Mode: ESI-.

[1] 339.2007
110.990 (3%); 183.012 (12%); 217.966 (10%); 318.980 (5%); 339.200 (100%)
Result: Best ion formula, uncertain: C19H31O3S-. This scan alone may not settle the call. Eluted at 82 s.

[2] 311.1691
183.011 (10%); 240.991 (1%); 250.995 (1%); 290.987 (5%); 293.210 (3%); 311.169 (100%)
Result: Composition C17H27O3S-; not identified further. This scan alone may not settle the call. Eluted at 82 s.

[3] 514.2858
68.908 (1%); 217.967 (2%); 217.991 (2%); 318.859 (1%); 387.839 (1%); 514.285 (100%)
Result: Best ion formula, uncertain: C26H44NO7S-. This scan alone may not settle the call. Eluted at 66 s.

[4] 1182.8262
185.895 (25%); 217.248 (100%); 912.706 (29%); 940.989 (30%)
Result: Best ion formula, uncertain: C62H108N11O11-. This ion alone may not settle the call. Some main peaks are unassigned, so the spectrum may be mixed. Eluted at 91 s.

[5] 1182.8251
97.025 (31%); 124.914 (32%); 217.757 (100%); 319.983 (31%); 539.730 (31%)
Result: Best ion formula, uncertain: C62H108N11O11-. This ion alone may not settle the call. Some main peaks are unassigned, so the spectrum may be mixed. Eluted at 68 s.

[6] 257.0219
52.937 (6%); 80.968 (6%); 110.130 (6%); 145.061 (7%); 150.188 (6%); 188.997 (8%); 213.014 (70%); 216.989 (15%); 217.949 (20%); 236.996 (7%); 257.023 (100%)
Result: Likely nickel adduct ion: NiC6H16N2O3Cl-. This scan alone may not settle the call. Eluted at 82 s.

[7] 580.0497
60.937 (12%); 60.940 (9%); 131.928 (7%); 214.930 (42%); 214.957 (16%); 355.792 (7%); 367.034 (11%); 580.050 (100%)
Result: Reads as inorganic or metal-containing ion. Eluted at 46 s.

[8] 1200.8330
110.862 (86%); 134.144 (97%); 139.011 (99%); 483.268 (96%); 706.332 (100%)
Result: Best ion formula, uncertain: C62H110N11O12-. Eluted at 50 s.

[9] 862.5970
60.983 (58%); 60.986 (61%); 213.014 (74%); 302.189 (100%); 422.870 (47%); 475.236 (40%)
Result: Likely the lipid PC O-40:7 (C48H84NO7P, [M+HCOO]-). Eluted at 84 s.

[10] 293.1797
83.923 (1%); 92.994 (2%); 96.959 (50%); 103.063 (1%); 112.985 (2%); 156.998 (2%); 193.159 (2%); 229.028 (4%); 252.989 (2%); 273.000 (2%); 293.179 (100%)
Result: C14H29O4S-; most likely C14H30O4S as [M-H]-. No structure assigned. Eluted at 83 s.

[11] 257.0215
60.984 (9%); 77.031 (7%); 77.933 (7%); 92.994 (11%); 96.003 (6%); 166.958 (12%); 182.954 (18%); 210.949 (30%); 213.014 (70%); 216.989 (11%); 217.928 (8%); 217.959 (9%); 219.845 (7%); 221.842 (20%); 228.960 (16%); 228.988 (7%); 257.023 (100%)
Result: Likely nickel adduct ion: NiC6H16N2O3Cl-. Eluted at 49 s.

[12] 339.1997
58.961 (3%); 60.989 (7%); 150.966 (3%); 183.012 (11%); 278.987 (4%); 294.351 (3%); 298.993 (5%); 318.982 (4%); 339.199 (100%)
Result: Best ion formula, uncertain: C19H31O3S-. This scan alone may not settle the call. Eluted at 50 s.

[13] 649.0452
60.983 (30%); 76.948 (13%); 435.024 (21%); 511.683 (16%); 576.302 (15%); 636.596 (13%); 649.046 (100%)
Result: Reads as inorganic or metal-containing ion. Eluted at 48 s.

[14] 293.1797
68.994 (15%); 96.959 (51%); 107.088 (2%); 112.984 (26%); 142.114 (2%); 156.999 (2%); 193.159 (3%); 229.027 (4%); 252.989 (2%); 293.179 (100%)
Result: Composition C14H29O4S-; not identified further. This scan alone may not settle the call. The spectrum may be mixed. Eluted at 71 s.

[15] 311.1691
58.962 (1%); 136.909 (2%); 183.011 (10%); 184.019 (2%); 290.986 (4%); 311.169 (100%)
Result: Best ion formula, uncertain: C17H27O3S-. Eluted at 47 s.

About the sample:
Source: Mus musculus
MS platform: Thermo Q Exactive HF-X Orbitrap
Study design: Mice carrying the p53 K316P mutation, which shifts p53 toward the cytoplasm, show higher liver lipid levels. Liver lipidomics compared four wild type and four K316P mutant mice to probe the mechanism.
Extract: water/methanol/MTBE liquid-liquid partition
Material: liver
Strain: C57BL/6J
Genotype: p53 K316P mutant
Method: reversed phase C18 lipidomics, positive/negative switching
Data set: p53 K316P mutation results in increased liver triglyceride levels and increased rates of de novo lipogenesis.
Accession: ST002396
